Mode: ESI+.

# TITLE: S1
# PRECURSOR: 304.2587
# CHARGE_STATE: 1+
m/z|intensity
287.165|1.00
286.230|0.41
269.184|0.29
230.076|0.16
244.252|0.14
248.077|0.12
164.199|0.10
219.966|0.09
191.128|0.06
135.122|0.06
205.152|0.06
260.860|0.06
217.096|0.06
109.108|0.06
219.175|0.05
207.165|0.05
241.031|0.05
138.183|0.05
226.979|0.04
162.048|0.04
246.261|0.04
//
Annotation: The ion is C18H35NNaO+. Another ion of the same compound would help confirm this. Observed at 28.5 min.

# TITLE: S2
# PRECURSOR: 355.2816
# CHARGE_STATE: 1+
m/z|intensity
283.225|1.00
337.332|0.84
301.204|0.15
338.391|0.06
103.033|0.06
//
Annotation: Ion formula probably C21H39O4+. Estimated probability 0.74. Observed at 28.7 min.
Assigned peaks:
  283.225 C17H31O3+ (C4H8O lost)

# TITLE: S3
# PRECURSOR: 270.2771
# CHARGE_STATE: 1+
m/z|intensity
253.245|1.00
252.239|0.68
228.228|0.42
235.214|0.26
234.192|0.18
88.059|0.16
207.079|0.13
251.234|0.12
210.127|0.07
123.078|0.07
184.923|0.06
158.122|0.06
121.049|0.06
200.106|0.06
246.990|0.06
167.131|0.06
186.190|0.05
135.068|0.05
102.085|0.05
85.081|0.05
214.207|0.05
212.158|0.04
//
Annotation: Ion formula probably C17H36NO+. Some main peaks are unassigned, so the spectrum may be mixed. Observed at 28.5 min.

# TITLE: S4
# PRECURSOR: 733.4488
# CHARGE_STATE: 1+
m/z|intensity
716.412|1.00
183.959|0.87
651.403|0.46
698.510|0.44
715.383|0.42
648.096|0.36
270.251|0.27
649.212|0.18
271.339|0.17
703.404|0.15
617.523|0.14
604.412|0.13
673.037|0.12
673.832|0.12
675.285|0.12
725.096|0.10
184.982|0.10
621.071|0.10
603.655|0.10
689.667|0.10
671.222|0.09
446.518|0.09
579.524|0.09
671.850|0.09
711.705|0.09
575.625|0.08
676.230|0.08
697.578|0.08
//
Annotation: Ion formula probably C41H65O11+. A better scan would help confirm this. Some main peaks are unassigned, so the spectrum may be mixed. Observed at 29.1 min.

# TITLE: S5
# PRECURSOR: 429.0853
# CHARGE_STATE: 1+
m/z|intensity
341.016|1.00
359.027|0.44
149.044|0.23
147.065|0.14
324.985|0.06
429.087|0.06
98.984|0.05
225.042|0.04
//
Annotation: Reads as siloxane background ion. Estimated probability 0.95. Observed at 29.1 min.

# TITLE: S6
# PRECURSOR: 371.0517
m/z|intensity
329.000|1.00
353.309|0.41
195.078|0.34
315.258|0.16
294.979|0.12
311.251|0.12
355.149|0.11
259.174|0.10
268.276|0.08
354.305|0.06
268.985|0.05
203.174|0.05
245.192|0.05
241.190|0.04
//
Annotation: Reads as metal adduct ion. A better scan would help confirm this. Estimated probability 0.76. Observed at 29.0 min.

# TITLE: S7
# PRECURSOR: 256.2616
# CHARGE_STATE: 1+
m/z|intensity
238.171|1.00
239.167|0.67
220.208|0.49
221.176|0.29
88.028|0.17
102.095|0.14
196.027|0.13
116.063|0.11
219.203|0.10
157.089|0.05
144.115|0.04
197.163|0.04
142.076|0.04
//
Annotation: Ion formula probably C16H34NO+. A better scan would help confirm this. Some main peaks are unassigned, so the spectrum may be mixed. Observed at 28.4 min.

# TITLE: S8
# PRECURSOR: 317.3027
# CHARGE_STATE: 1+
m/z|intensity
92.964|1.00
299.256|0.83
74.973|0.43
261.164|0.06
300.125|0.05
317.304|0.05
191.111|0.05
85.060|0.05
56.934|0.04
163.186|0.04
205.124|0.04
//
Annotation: Ion formula probably C19H41O3+. A better scan would help confirm this. Some main peaks are unassigned, so the spectrum may be mixed. Observed at 28.7 min.

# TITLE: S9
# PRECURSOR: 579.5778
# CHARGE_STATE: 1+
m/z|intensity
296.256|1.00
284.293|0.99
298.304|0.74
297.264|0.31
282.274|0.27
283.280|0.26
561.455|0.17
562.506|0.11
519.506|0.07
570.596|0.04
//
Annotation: Ion formula probably C37H75N2O2+. A better scan would help confirm this. Observed at 28.3 min.

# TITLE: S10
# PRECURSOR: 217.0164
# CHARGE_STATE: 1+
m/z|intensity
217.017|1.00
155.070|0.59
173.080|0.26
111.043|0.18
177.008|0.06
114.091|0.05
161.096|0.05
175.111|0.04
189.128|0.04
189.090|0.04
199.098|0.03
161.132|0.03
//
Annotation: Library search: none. Formula: undetermined. Small ions: 111.043 C6H7O2+. Observed at 28.8 min.

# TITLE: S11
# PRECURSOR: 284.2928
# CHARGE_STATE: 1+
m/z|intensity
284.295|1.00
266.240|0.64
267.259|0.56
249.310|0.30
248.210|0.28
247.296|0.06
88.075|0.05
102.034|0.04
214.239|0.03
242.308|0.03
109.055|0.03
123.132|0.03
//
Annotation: Ion formula probably C18H38NO+. Some main peaks are unassigned, so the spectrum may be mixed. Observed at 28.7 min.

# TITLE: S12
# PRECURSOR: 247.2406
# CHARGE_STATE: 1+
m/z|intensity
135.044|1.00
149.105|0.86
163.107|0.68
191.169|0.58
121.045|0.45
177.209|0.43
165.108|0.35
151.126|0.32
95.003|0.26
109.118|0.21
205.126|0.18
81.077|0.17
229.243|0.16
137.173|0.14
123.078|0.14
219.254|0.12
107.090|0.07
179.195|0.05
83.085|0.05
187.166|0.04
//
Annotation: The ion is C18H31+. A better scan would help confirm this. Some main peaks are unassigned, so the spectrum may be mixed. Observed at 28.8 min.

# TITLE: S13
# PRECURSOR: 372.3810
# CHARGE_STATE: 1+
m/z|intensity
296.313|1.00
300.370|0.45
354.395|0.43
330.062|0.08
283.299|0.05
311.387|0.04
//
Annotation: Ion formula probably C23H50NO2+. Observed at 29.0 min.

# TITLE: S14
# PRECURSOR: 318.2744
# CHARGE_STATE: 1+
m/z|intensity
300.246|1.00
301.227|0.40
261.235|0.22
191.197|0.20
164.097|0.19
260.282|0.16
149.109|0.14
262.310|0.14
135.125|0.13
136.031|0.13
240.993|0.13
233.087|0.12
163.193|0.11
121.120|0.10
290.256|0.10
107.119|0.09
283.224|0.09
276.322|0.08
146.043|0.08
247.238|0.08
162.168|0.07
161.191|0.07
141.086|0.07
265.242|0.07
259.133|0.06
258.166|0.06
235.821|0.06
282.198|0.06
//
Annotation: The ion is C19H37NNaO+. Another ion of the same compound would help confirm this. Observed at 28.2 min.

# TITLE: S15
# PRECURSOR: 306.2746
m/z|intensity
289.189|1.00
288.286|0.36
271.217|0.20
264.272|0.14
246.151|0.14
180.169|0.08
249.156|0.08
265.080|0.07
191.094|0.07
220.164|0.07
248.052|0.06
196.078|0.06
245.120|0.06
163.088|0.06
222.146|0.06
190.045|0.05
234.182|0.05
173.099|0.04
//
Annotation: Ion formula probably C18H37NNaO+. Another ion of the same compound would help confirm this. Some main peaks are unassigned, so the spectrum may be mixed. Observed at 28.5 min.

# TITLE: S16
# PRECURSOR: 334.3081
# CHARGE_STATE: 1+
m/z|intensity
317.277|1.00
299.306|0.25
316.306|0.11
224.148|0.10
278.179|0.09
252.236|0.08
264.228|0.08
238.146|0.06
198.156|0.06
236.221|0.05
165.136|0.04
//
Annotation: Ion formula probably C22H40NO+. Observed at 29.2 min.

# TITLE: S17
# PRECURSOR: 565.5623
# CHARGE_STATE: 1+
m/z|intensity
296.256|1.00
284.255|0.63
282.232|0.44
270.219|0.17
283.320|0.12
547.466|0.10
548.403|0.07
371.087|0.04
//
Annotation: Ion formula probably C36H73N2O2+. A better scan would help confirm this. Observed at 28.1 min.

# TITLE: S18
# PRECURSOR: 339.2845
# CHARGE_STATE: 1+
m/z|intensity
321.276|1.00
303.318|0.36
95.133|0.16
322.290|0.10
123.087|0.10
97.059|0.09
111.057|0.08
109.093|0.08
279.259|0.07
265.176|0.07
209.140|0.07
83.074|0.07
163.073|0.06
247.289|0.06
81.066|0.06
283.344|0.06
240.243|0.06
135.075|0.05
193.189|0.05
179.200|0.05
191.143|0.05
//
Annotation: Ion formula probably C19H40NaO3+. Another ion of the same compound would help confirm this. Estimated probability 0.89. Observed at 28.6 min.
Assigned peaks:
  321.276 C19H38NaO2+ (H2O lost)

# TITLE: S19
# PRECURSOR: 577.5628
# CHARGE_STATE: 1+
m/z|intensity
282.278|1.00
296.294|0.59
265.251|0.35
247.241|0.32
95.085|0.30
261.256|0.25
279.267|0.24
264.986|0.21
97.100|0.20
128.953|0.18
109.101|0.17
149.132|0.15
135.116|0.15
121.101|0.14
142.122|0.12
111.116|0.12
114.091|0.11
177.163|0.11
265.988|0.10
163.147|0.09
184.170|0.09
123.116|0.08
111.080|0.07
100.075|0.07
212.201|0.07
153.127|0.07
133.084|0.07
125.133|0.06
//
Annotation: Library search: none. Candidate ion formulas, none certain: C37H73N2O2+ (87% of fragment height). Small ions: 163.147 C12H19+, 153.127 C10H17O+, 149.132 C11H17+, 142.122 C8H16NO+, 135.116 C10H15+, 121.101 C9H13+, 114.091 C6H12NO+, 111.116 C8H15+, 111.080 C7H11O+, 109.101 C8H13+, 100.075 C5H10NO+, 97.100 C7H13+, 95.085 C7H11+. Observed at 28.2 min.

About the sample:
Organism or sample type: Homo sapiens
Instrument: LTQ Orbitrap Velos
Preparation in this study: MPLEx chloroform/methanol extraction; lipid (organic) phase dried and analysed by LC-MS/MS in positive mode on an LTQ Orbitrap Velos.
Treatment: MERS-CoV delta4b mutant infection
Material: Calu-3 2B4 cells
Time: 24 hours
Method: lipidomics, positive mode
Dataset: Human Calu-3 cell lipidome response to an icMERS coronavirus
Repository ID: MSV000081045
